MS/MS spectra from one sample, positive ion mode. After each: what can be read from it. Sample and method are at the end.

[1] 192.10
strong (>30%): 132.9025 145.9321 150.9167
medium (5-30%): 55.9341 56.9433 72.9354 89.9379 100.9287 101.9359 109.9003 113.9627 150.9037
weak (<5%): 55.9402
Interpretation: Reads as inorganic or metal-containing ion. A better scan would help confirm this. Estimated probability 0.78. Retention 2.4 min.

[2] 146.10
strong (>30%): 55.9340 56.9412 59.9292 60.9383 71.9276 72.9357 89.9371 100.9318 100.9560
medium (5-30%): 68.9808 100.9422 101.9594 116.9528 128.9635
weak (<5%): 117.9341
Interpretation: Reads as inorganic or metal-containing ion. Estimated probability 0.80. Retention 2.4 min.

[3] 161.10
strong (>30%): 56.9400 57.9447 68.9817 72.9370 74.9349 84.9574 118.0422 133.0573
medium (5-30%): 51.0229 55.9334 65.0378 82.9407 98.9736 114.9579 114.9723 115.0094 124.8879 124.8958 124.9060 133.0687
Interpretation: Reads as inorganic or metal-containing ion. A better scan would help confirm this. Estimated probability 0.78. Retention 2.4 min.

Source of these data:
Instrument: ABI Sciex 5600 TripleTOF
Run type: standard
Sample: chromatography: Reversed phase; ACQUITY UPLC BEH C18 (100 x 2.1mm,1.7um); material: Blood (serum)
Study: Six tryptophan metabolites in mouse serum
